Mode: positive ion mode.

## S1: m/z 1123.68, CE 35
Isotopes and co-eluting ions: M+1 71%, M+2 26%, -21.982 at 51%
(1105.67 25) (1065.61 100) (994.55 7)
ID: Tentatively Aureobasidin A, CCC(C)C1NC(=O)C2CCCN2C(=O)C(Cc2ccccc2)N(C)C(=O)C(Cc2ccccc2)NC(=O)C(C(C)C)N(C)C(=O)C(C(C)CC)OC(=O)C(C(C)(C)O)N(C)C(=O)C(CC(C)C)NC(=O)C(C(C)C)N(C)C1=O or a related isomer (C60H92N8O11, [M+Na]+). Another ion of the same compound would help confirm this. Estimated probability 0.57. It comes off at 3099 s.

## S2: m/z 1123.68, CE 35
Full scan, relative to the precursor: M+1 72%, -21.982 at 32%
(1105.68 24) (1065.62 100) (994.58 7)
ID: Tentatively Aureobasidin A, CCC(C)C1NC(=O)C2CCCN2C(=O)C(Cc2ccccc2)N(C)C(=O)C(Cc2ccccc2)NC(=O)C(C(C)C)N(C)C(=O)C(C(C)CC)OC(=O)C(C(C)(C)O)N(C)C(=O)C(CC(C)C)NC(=O)C(C(C)C)N(C)C1=O or a related isomer (C60H92N8O11, [M+Na]+). Another ion of the same compound would help confirm this. Estimated probability 0.50. It comes off at 3225 s.

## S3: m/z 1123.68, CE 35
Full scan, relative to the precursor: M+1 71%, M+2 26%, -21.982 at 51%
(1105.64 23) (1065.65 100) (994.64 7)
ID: Tentative composition C60H92N8NaO11+. Another ion of the same compound would help confirm this. It comes off at 3094 s.

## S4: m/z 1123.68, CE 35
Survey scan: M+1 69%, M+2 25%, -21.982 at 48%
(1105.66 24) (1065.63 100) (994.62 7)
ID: Tentatively Aureobasidin A, CCC(C)C1NC(=O)C2CCCN2C(=O)C(Cc2ccccc2)N(C)C(=O)C(Cc2ccccc2)NC(=O)C(C(C)C)N(C)C(=O)C(C(C)CC)OC(=O)C(C(C)(C)O)N(C)C(=O)C(CC(C)C)NC(=O)C(C(C)C)N(C)C1=O or a related isomer (C60H92N8O11, [M+Na]+). Another ion of the same compound would help confirm this. Estimated probability 0.50. It comes off at 3092 s.

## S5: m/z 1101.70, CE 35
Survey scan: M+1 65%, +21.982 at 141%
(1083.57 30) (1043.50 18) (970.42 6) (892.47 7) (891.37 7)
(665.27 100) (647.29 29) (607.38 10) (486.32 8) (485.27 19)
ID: Tentatively Aureobasidin A, CCC(C)C1NC(=O)C2CCCN2C(=O)C(Cc2ccccc2)N(C)C(=O)C(Cc2ccccc2)NC(=O)C(C(C)C)N(C)C(=O)C(C(C)CC)OC(=O)C(C(C)(C)O)N(C)C(=O)C(CC(C)C)NC(=O)C(C(C)C)N(C)C1=O or a related isomer (C60H92N8O11, [M+H]+). A better scan would help confirm this. Estimated probability 0.52. It comes off at 3103 s.
Possible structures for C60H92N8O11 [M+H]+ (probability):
- Aureobasidin A, CCC(C)C1NC(=O)C2CCCN2C(=O)C(Cc2ccccc2)N(C)C(=O)C(Cc2ccccc2)NC(=O)C(C(C)C)N(C)C(=O)C(C(C)CC)OC(=O)C(C(C)(C)O)N(C)C(=O)C(CC(C)C)NC(=O)C(C(C)C)N(C)C1=O, p=0.52
- CCC(C)C1OC(=O)C(C(C)(C)O)N(C)C(=O)C(CC(C)C)NC(=O)C(C(C)C)N(C)C(=O)C(CC(C)C)NC(=O)C2CCCN2C(=O)C(Cc2ccccc2)N(C)C(=O)C(Cc2ccccc2)NC(=O)C(C(C)C)N(C)C1=O, p=0.06
- CCC(C)C1NC(=O)C2CCCN2C(=O)C(Cc2ccccc2)N(C)C(=O)C(Cc2ccccc2)NC(=O)C(C(C)C)N(C)C(=O)C(C(C)CC)OC(=O)C(C(O)CC)N(C)C(=O)C(CC(C)C)NC(=O)C(C(C)C)N(C)C1=O, p=0.03
- other, p=0.39

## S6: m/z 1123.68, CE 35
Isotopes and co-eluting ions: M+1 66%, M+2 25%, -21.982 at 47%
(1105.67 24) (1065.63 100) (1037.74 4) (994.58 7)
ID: Tentatively Aureobasidin A, CCC(C)C1NC(=O)C2CCCN2C(=O)C(Cc2ccccc2)N(C)C(=O)C(Cc2ccccc2)NC(=O)C(C(C)C)N(C)C(=O)C(C(C)CC)OC(=O)C(C(C)(C)O)N(C)C(=O)C(CC(C)C)NC(=O)C(C(C)C)N(C)C1=O or a related isomer (C60H92N8O11, [M+Na]+). Another ion of the same compound would help confirm this. Estimated probability 0.60. It comes off at 3101 s.

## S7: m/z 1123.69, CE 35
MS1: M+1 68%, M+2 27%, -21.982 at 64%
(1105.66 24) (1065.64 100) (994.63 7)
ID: Tentative composition C60H92N8NaO11+. Another ion of the same compound would help confirm this. It comes off at 3116 s.

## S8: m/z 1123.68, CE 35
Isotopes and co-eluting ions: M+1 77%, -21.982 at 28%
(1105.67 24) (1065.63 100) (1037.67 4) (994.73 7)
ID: Tentatively Aureobasidin A, CCC(C)C1NC(=O)C2CCCN2C(=O)C(Cc2ccccc2)N(C)C(=O)C(Cc2ccccc2)NC(=O)C(C(C)C)N(C)C(=O)C(C(C)CC)OC(=O)C(C(C)(C)O)N(C)C(=O)C(CC(C)C)NC(=O)C(C(C)C)N(C)C1=O or a related isomer (C60H92N8O11, [M+Na]+). Another ion of the same compound would help confirm this. Estimated probability 0.50. It comes off at 3188 s.

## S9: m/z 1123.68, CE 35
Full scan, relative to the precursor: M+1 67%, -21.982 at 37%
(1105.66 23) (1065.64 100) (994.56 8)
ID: Tentative composition C60H92N8NaO11+. Another ion of the same compound would help confirm this. It comes off at 3218 s.

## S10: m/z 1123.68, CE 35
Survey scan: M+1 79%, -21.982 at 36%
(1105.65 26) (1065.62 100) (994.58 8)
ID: Tentatively Aureobasidin A, CCC(C)C1NC(=O)C2CCCN2C(=O)C(Cc2ccccc2)N(C)C(=O)C(Cc2ccccc2)NC(=O)C(C(C)C)N(C)C(=O)C(C(C)CC)OC(=O)C(C(C)(C)O)N(C)C(=O)C(CC(C)C)NC(=O)C(C(C)C)N(C)C1=O or a related isomer (C60H92N8O11, [M+Na]+). Another ion of the same compound would help confirm this. Estimated probability 0.60. It comes off at 3202 s.

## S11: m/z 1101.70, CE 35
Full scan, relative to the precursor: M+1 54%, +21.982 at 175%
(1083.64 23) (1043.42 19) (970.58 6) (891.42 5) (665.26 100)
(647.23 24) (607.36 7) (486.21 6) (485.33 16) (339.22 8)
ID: Tentatively Aureobasidin A, CCC(C)C1NC(=O)C2CCCN2C(=O)C(Cc2ccccc2)N(C)C(=O)C(Cc2ccccc2)NC(=O)C(C(C)C)N(C)C(=O)C(C(C)CC)OC(=O)C(C(C)(C)O)N(C)C(=O)C(CC(C)C)NC(=O)C(C(C)C)N(C)C1=O or a related isomer (C60H92N8O11, [M+H]+). Class: Peptidomimetics. A better scan would help confirm this. Estimated probability 0.52. It comes off at 3238 s.
Possible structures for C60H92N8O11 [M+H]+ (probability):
- Aureobasidin A, CCC(C)C1NC(=O)C2CCCN2C(=O)C(Cc2ccccc2)N(C)C(=O)C(Cc2ccccc2)NC(=O)C(C(C)C)N(C)C(=O)C(C(C)CC)OC(=O)C(C(C)(C)O)N(C)C(=O)C(CC(C)C)NC(=O)C(C(C)C)N(C)C1=O, p=0.52
- CCC(C)C1OC(=O)C(C(C)(C)O)N(C)C(=O)C(CC(C)C)NC(=O)C(C(C)C)N(C)C(=O)C(CC(C)C)NC(=O)C2CCCN2C(=O)C(Cc2ccccc2)N(C)C(=O)C(Cc2ccccc2)NC(=O)C(C(C)C)N(C)C1=O, p=0.09
- CCC(C)C1NC(=O)C2CCCN2C(=O)C(Cc2ccccc2)N(C)C(=O)C(Cc2ccccc2)NC(=O)C(C(C)C)N(C)C(=O)C(C(C)CC)OC(=O)C(C(O)CC)N(C)C(=O)C(CC(C)C)NC(=O)C(C(C)C)N(C)C1=O, p=0.05
- CCC(C)C1N=C(O)C2CCCN2C(=O)C(C(O)c2ccccc2)N(C)C(=O)C(Cc2ccccc2)N=C(O)C(C(C)C)N(C)C(=O)C(C(C)CC)OC(=O)C(C(C)C)N(C)C(=O)C(CC(C)C)N=C(O)C(C(C)C)N(C)C1=O, p=0.04
- CCC(C)C1NC(=O)C2CCCN2C(=O)C(Cc2ccccc2)N(C)C(=O)C(Cc2ccccc2)NC(=O)C(C(C)C)N(C)C(=O)C(C(C)CC)OC(=O)C(C(C)(C)O)N(C)C(=O)C(C(C)CC)NC(=O)C(C(C)C)N(C)C1=O, p=0.03
- other, p=0.27

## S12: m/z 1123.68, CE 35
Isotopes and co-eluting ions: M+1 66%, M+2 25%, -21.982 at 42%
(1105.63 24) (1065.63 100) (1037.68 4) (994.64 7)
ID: Tentatively Aureobasidin A, CCC(C)C1NC(=O)C2CCCN2C(=O)C(Cc2ccccc2)N(C)C(=O)C(Cc2ccccc2)NC(=O)C(C(C)C)N(C)C(=O)C(C(C)CC)OC(=O)C(C(C)(C)O)N(C)C(=O)C(CC(C)C)NC(=O)C(C(C)C)N(C)C1=O or a related isomer (C60H92N8O11, [M+Na]+). Another ion of the same compound would help confirm this. Estimated probability 0.53. It comes off at 3126 s.

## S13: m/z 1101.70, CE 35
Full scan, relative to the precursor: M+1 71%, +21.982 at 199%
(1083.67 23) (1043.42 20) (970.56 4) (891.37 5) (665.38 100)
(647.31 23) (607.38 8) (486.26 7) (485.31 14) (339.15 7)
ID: Tentatively Aureobasidin A, CCC(C)C1NC(=O)C2CCCN2C(=O)C(Cc2ccccc2)N(C)C(=O)C(Cc2ccccc2)NC(=O)C(C(C)C)N(C)C(=O)C(C(C)CC)OC(=O)C(C(C)(C)O)N(C)C(=O)C(CC(C)C)NC(=O)C(C(C)C)N(C)C1=O or a related isomer (C60H92N8O11, [M+H]+). A better scan would help confirm this. Estimated probability 0.52. It comes off at 3192 s.
Possible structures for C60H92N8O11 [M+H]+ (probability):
- Aureobasidin A, CCC(C)C1NC(=O)C2CCCN2C(=O)C(Cc2ccccc2)N(C)C(=O)C(Cc2ccccc2)NC(=O)C(C(C)C)N(C)C(=O)C(C(C)CC)OC(=O)C(C(C)(C)O)N(C)C(=O)C(CC(C)C)NC(=O)C(C(C)C)N(C)C1=O, p=0.52
- other, p=0.48

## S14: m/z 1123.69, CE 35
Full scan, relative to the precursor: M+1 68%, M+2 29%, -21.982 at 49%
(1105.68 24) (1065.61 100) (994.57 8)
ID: Tentatively Aureobasidin A, CCC(C)C1NC(=O)C2CCCN2C(=O)C(Cc2ccccc2)N(C)C(=O)C(Cc2ccccc2)NC(=O)C(C(C)C)N(C)C(=O)C(C(C)CC)OC(=O)C(C(C)(C)O)N(C)C(=O)C(CC(C)C)NC(=O)C(C(C)C)N(C)C1=O or a related isomer (C60H92N8O11, [M+Na]+). Another ion of the same compound would help confirm this. Estimated probability 0.60. It comes off at 3123 s.

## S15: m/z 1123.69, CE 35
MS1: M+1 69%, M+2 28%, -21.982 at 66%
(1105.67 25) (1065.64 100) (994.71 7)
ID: Tentative composition C60H92N8NaO11+. Another ion of the same compound would help confirm this. It comes off at 3105 s.

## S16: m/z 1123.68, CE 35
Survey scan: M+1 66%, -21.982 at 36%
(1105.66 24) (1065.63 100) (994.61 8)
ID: [M+Na]+ of C60H92N8O11; probably Aureobasidin A, CCC(C)C1NC(=O)C2CCCN2C(=O)C(Cc2ccccc2)N(C)C(=O)C(Cc2ccccc2)NC(=O)C(C(C)C)N(C)C(=O)C(C(C)CC)OC(=O)C(C(C)(C)O)N(C)C(=O)C(CC(C)C)NC(=O)C(C(C)C)N(C)C1=O or a near isomer. Another ion of the same compound would help confirm this. Estimated probability 0.80. It comes off at 3240 s.

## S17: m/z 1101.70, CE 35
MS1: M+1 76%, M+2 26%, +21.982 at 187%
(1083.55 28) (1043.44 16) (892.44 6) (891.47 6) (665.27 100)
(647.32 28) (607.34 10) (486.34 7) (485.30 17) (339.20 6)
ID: Tentatively Aureobasidin A, CCC(C)C1NC(=O)C2CCCN2C(=O)C(Cc2ccccc2)N(C)C(=O)C(Cc2ccccc2)NC(=O)C(C(C)C)N(C)C(=O)C(C(C)CC)OC(=O)C(C(C)(C)O)N(C)C(=O)C(CC(C)C)NC(=O)C(C(C)C)N(C)C1=O or a related isomer (C60H92N8O11, [M+H]+). A better scan would help confirm this. Estimated probability 0.52. It comes off at 3111 s.
Possible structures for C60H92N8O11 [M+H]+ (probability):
- Aureobasidin A, CCC(C)C1NC(=O)C2CCCN2C(=O)C(Cc2ccccc2)N(C)C(=O)C(Cc2ccccc2)NC(=O)C(C(C)C)N(C)C(=O)C(C(C)CC)OC(=O)C(C(C)(C)O)N(C)C(=O)C(CC(C)C)NC(=O)C(C(C)C)N(C)C1=O, p=0.52
- CCC(C)C1OC(=O)C(C(C)(C)O)N(C)C(=O)C(CC(C)C)NC(=O)C(C(C)C)N(C)C(=O)C(CC(C)C)NC(=O)C2CCCN2C(=O)C(Cc2ccccc2)N(C)C(=O)C(Cc2ccccc2)NC(=O)C(C(C)C)N(C)C1=O, p=0.06
- CCC(C)C1NC(=O)C2CCCN2C(=O)C(Cc2ccccc2)N(C)C(=O)C(Cc2ccccc2)NC(=O)C(C(C)C)N(C)C(=O)C(C(C)CC)OC(=O)C(C(O)CC)N(C)C(=O)C(CC(C)C)NC(=O)C(C(C)C)N(C)C1=O, p=0.03
- other, p=0.39

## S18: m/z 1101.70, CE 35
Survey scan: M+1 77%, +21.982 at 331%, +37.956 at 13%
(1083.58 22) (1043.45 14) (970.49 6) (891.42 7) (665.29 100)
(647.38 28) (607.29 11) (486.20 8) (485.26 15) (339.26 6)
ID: Tentatively Aureobasidin A, CCC(C)C1NC(=O)C2CCCN2C(=O)C(Cc2ccccc2)N(C)C(=O)C(Cc2ccccc2)NC(=O)C(C(C)C)N(C)C(=O)C(C(C)CC)OC(=O)C(C(C)(C)O)N(C)C(=O)C(CC(C)C)NC(=O)C(C(C)C)N(C)C1=O or a related isomer (C60H92N8O11, [M+H]+). A better scan would help confirm this. Estimated probability 0.52. It comes off at 3186 s.
Possible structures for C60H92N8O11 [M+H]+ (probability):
- Aureobasidin A, CCC(C)C1NC(=O)C2CCCN2C(=O)C(Cc2ccccc2)N(C)C(=O)C(Cc2ccccc2)NC(=O)C(C(C)C)N(C)C(=O)C(C(C)CC)OC(=O)C(C(C)(C)O)N(C)C(=O)C(CC(C)C)NC(=O)C(C(C)C)N(C)C1=O, p=0.52
- other, p=0.48

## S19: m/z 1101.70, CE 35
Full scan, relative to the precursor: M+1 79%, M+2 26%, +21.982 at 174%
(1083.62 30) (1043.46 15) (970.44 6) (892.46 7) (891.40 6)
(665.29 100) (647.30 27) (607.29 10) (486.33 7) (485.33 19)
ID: Tentatively Aureobasidin A, CCC(C)C1NC(=O)C2CCCN2C(=O)C(Cc2ccccc2)N(C)C(=O)C(Cc2ccccc2)NC(=O)C(C(C)C)N(C)C(=O)C(C(C)CC)OC(=O)C(C(C)(C)O)N(C)C(=O)C(CC(C)C)NC(=O)C(C(C)C)N(C)C1=O or a related isomer (C60H92N8O11, [M+H]+). A better scan would help confirm this. Estimated probability 0.52. It comes off at 3118 s.
Possible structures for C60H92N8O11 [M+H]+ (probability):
- Aureobasidin A, CCC(C)C1NC(=O)C2CCCN2C(=O)C(Cc2ccccc2)N(C)C(=O)C(Cc2ccccc2)NC(=O)C(C(C)C)N(C)C(=O)C(C(C)CC)OC(=O)C(C(C)(C)O)N(C)C(=O)C(CC(C)C)NC(=O)C(C(C)C)N(C)C1=O, p=0.52
- CCC(C)C1OC(=O)C(C(C)(C)O)N(C)C(=O)C(CC(C)C)NC(=O)C(C(C)C)N(C)C(=O)C(CC(C)C)NC(=O)C2CCCN2C(=O)C(Cc2ccccc2)N(C)C(=O)C(Cc2ccccc2)NC(=O)C(C(C)C)N(C)C1=O, p=0.06
- CCC(C)C1NC(=O)C2CCCN2C(=O)C(Cc2ccccc2)N(C)C(=O)C(Cc2ccccc2)NC(=O)C(C(C)C)N(C)C(=O)C(C(C)CC)OC(=O)C(C(O)CC)N(C)C(=O)C(CC(C)C)NC(=O)C(C(C)C)N(C)C1=O, p=0.03
- other, p=0.39

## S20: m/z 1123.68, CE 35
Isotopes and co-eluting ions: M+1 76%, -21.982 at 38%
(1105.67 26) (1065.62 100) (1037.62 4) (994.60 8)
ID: Tentatively Aureobasidin A, CCC(C)C1NC(=O)C2CCCN2C(=O)C(Cc2ccccc2)N(C)C(=O)C(Cc2ccccc2)NC(=O)C(C(C)C)N(C)C(=O)C(C(C)CC)OC(=O)C(C(C)(C)O)N(C)C(=O)C(CC(C)C)NC(=O)C(C(C)C)N(C)C1=O or a related isomer (C60H92N8O11, [M+Na]+). Another ion of the same compound would help confirm this. Estimated probability 0.60. It comes off at 3182 s.

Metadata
Source given for the study: Eucommia ulmoides
Acquired on: LTQ-FT (Thermo Fisher Scientific)
Sample metadata: organism: Eucommia ulmoides; isolate: KDRI2022_SE33_EU0001; tissue: leaf
Study: Eucommia ulmoides leaf metabolite analysis
Repository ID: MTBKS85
